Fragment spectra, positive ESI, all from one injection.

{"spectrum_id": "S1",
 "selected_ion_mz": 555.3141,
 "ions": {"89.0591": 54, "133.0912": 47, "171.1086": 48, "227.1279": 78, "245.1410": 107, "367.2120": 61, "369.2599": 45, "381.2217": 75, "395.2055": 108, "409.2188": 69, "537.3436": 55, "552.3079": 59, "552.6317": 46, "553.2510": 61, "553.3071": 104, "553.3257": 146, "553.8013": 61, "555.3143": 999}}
Tentative composition C27H48NaO10+. This ion alone may not settle the call. Retention time: 282 s.

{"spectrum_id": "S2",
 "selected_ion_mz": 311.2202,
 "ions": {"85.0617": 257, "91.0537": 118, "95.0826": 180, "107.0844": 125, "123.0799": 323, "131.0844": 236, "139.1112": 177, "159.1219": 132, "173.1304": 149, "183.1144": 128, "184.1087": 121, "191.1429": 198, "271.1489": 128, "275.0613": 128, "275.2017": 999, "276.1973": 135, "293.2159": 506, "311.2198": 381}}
Tentative composition C18H31O4+. A better scan would help confirm this. Retention time: 283 s.

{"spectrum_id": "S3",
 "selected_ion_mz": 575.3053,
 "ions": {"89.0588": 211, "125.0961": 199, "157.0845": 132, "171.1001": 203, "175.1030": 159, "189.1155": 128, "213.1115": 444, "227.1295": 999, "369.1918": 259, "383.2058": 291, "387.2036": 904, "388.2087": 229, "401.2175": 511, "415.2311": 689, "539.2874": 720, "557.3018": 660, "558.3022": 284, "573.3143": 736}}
Tentative composition C28H47O12+. A better scan would help confirm this. Retention time: 283 s.

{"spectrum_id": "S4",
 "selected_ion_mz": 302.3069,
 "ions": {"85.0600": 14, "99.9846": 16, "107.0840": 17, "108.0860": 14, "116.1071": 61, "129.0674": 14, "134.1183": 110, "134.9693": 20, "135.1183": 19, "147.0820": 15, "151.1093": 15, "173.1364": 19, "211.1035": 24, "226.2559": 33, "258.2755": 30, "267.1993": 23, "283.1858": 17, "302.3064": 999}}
Small ions: 116.1071 C6H14NO+. No confident formula. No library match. Retention time: 283 s.

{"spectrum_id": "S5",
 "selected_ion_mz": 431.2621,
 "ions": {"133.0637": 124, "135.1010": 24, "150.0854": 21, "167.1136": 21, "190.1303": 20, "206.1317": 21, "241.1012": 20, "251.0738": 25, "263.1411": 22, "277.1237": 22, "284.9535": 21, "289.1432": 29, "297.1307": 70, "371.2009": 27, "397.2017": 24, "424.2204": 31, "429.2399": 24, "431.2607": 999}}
Tentative composition C20H40NaO8+. This ion alone may not settle the call. Retention time: 285 s.

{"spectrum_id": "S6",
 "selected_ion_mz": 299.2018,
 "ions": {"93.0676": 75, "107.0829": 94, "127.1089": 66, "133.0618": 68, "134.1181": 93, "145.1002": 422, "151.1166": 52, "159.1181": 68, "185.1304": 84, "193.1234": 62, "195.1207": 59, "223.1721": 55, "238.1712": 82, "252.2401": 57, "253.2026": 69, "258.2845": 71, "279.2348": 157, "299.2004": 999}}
Tentative composition C20H27O2+. A better scan would help confirm this. Retention time: 285 s.

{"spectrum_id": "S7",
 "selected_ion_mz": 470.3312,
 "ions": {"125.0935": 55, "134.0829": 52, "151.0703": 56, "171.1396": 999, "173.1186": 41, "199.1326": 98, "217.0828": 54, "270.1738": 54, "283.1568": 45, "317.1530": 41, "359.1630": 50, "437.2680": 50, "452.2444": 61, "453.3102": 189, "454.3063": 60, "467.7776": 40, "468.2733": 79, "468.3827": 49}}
Tentative composition C22H48NO9+. A better scan would help confirm this. Retention time: 286 s.

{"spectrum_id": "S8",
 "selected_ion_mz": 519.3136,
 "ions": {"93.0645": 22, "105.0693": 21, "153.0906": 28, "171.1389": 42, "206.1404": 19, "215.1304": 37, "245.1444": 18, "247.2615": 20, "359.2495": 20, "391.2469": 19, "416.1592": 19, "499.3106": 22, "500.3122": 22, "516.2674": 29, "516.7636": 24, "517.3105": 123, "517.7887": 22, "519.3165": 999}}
Small ions: 153.0906 C9H13O2+, 105.0693 C8H9+. No confident formula. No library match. Retention time: 287 s.

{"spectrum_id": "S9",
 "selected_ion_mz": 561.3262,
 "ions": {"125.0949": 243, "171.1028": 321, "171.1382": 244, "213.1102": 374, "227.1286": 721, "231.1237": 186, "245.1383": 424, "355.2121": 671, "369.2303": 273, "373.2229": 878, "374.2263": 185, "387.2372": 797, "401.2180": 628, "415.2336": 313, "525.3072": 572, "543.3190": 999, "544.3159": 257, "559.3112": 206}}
Composition C28H49O11+; not identified further. A better scan would help confirm this. Retention time: 288 s.

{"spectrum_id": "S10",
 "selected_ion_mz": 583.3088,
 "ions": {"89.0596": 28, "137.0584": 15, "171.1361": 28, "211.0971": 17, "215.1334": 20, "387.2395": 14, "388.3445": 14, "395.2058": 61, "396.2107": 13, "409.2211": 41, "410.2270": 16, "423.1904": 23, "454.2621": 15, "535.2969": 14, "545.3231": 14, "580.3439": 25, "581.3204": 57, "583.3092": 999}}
Tentative composition C28H48NaO11+. This ion alone may not settle the call. Retention time: 288 s.

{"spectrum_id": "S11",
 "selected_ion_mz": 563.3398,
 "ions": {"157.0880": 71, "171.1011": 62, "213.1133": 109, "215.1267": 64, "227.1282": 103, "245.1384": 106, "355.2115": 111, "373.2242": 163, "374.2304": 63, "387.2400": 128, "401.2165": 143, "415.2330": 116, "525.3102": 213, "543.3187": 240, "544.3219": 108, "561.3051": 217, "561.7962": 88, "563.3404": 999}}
Composition C26H52NaO11+; not identified further. This ion alone may not settle the call. Retention time: 289 s.

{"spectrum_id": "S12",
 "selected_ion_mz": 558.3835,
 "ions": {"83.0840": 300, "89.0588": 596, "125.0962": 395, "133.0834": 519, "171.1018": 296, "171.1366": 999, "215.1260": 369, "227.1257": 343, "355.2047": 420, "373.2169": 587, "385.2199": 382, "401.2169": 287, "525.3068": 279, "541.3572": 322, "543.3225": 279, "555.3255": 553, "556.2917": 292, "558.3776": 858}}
Composition C26H56NO11+; not identified further. A better scan would help confirm this. Retention time: 290 s.

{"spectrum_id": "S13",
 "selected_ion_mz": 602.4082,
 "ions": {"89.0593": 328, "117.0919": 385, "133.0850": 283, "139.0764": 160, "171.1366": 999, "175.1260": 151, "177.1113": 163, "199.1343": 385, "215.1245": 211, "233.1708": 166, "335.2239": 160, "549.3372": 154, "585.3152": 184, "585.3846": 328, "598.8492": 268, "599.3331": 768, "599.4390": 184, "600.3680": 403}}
Tentative composition C28H60NO12+. A better scan would help confirm this. Retention time: 290 s.

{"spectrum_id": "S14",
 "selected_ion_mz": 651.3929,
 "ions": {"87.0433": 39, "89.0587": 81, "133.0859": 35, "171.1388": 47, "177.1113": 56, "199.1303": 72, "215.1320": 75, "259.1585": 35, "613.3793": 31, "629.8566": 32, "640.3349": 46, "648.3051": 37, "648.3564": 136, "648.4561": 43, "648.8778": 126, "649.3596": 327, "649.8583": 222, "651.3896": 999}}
Tentative composition C36H59O8S+. A better scan would help confirm this. Retention time: 291 s.

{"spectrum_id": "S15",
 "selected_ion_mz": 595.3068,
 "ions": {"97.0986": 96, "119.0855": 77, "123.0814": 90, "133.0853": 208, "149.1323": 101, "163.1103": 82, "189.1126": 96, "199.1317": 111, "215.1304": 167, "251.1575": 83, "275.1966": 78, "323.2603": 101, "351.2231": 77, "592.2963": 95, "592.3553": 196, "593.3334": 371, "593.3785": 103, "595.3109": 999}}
Small ions: 149.1323 C11H17+, 133.0853 C6H13O3+, 119.0855 C9H11+. Commonly read as 133.0853 (polyethylene glycol unit), though other structures fit. No confident formula. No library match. Retention time: 291 s.

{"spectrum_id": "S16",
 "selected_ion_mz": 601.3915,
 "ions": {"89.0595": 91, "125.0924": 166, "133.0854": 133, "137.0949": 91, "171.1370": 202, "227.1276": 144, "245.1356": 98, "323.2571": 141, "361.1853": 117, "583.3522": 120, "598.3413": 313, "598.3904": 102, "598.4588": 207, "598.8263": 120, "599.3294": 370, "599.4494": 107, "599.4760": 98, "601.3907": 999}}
Small ions: 133.0854 C6H13O3+, 89.0595 C4H9O2+. Commonly read as 133.0854 (polyethylene glycol unit), 89.0595 (polyethylene glycol unit), though other structures fit. No confident formula. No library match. Retention time: 291 s.

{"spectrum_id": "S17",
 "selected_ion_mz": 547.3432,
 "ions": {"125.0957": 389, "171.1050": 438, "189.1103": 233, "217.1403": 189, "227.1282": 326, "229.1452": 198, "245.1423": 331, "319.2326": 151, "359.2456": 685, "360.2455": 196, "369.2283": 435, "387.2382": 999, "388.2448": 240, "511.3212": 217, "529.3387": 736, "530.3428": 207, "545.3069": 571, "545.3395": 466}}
Precursor loses 2 H2O to 511.3212. Small ions: 125.0957 C8H13O+. No confident formula. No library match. Retention time: 292 s.

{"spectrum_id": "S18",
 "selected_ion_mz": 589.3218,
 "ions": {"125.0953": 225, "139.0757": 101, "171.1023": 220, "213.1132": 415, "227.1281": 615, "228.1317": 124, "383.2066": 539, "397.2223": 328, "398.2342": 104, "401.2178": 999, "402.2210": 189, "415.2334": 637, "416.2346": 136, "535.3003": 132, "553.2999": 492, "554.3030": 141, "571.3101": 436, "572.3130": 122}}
Composition C29H49O12+; not identified further. A better scan would help confirm this. Retention time: 293 s.

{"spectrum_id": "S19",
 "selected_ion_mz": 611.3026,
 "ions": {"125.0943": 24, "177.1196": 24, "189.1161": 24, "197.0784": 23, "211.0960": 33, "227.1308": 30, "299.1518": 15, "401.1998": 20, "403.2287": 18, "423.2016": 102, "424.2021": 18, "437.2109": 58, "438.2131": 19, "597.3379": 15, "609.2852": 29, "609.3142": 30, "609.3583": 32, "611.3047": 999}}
Tentative composition C29H48NaO12+. A better scan would help confirm this. Retention time: 293 s.

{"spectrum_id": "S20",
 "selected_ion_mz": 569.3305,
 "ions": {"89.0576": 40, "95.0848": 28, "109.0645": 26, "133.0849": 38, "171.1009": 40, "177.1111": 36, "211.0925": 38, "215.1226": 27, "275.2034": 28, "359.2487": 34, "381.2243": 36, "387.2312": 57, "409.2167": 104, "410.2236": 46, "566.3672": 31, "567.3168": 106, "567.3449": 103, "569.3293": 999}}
Tentative composition C30H49O10+. A better scan would help confirm this. Retention time: 293 s.

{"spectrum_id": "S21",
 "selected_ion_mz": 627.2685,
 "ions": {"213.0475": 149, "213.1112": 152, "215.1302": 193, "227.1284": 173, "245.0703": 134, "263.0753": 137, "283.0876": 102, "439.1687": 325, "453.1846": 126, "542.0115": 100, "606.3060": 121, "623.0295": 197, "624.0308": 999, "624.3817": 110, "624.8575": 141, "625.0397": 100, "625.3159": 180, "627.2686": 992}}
Tentative composition C36H39N2O8+. This ion alone may not settle the call. Retention time: 294 s.

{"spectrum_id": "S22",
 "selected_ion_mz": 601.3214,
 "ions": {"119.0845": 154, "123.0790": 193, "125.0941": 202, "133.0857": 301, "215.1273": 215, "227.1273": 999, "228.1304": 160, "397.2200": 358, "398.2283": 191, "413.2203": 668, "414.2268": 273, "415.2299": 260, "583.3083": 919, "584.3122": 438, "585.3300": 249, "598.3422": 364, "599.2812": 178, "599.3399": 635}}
Tentative composition C30H49O12+. A better scan would help confirm this. Retention time: 295 s.

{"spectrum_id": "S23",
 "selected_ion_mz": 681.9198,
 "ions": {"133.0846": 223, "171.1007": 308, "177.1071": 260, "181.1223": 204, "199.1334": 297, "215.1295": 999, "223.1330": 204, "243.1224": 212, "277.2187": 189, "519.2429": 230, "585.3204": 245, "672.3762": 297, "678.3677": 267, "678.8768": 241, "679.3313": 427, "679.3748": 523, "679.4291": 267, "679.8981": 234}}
Small ions: 171.1007 C9H15O3+. No confident formula. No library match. Retention time: 297 s.

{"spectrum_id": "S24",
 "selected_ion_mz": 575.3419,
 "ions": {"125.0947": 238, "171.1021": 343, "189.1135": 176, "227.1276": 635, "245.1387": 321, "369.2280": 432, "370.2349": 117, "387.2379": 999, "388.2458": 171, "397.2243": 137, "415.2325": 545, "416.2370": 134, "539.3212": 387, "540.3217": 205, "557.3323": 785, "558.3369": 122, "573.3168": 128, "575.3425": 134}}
Composition C29H51O11+; not identified further. Retention time: 298 s.

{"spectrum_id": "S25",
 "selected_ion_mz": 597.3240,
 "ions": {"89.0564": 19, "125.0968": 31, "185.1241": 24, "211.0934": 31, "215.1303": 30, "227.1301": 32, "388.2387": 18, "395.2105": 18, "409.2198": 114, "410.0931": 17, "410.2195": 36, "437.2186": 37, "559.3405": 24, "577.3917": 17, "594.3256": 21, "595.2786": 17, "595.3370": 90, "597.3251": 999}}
Composition C29H50NaO11+; not identified further. A better scan would help confirm this. Retention time: 300 s.
